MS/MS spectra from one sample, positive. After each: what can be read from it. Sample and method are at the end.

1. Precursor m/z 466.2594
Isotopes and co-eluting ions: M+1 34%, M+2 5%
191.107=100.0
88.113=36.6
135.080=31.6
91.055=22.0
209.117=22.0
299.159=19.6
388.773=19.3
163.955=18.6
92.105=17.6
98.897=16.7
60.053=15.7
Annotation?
Tentative composition C28H36NO5+. This ion alone may not settle the call. It comes off at 226 s. Collision energy 30.
Annotated peaks: m/z 191.107 C12H15O2+; m/z 135.080 C9H11O+; m/z 91.055 C7H7+; m/z 88.113 C5H14N+

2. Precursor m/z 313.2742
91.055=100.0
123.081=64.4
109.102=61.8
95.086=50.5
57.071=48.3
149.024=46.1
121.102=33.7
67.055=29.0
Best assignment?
Probably FA 18:1;O methyl ester, C19H36O3, as [M+H]+. The spectrum may be mixed. It comes off at 226 s. Collision energy 30.
Annotated peaks: m/z 123.081 C8H11O+; m/z 121.102 C9H13+; m/z 109.102 C8H13+; m/z 95.086 C7H11+; m/z 91.055 C7H7+; m/z 67.055 C5H7+; m/z 57.071 C4H9+

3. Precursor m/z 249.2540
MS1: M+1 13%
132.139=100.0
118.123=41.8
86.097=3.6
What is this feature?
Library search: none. No confident formula. Small ions: 132.139 C7H18NO+, 118.123 C6H16NO+. It comes off at 226 s. Collision energy 30.

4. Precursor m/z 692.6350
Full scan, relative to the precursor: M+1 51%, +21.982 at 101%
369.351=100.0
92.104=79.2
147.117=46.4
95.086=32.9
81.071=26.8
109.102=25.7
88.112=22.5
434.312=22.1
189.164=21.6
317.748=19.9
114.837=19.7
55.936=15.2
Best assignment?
The ion is C47H82NO2+. It comes off at 227 s. Collision energy 30.

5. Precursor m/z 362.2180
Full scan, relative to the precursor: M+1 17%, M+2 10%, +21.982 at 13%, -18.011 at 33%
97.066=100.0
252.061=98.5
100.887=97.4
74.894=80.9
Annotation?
Tentative composition C17H32NO7+. This scan alone may not settle the call. Some main peaks are unassigned, so the spectrum may be mixed. It comes off at 227 s. Collision energy 30.

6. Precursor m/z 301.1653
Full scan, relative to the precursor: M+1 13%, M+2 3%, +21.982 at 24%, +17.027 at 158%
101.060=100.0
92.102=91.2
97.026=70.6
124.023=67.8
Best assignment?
Tentative composition C15H25O6+. This ion alone may not settle the call. Some main peaks are unassigned, so the spectrum may be mixed. It comes off at 227 s. Collision energy 30.

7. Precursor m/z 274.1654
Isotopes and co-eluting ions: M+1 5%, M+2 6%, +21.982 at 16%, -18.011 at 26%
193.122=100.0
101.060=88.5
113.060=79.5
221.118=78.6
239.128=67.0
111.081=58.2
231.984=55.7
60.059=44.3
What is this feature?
C13H24NO5+; most likely C13H20O5 as [M+NH4]+. No structure assigned. It comes off at 227 s. Collision energy 30.
Candidates for C13H20O5 [M+NH4]+, with the chance of each: CC1CC(C)(C2OC(=O)C(C)C(O)C2C)OC1=O (13%); other (87%)
Annotated peaks: m/z 239.128 C13H19O4+; m/z 221.118 C13H17O3+; m/z 113.060 C6H9O2+; m/z 111.081 C7H11O+; m/z 101.060 C5H9O2+

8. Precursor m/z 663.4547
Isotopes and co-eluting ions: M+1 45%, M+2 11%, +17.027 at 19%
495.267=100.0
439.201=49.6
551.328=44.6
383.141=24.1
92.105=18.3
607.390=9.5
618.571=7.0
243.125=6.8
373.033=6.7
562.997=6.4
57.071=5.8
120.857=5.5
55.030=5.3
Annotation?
The ion is C42H64O4P+. This scan alone may not settle the call. It comes off at 228 s. Collision energy 30.

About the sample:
Source: Homo sapiens
Acquired on: Thermo Q Exactive Orbitrap
Material: melanoma cells
Strain: A375
Method: positive ion mode, C18 reversed phase
Extract: methanol
Sample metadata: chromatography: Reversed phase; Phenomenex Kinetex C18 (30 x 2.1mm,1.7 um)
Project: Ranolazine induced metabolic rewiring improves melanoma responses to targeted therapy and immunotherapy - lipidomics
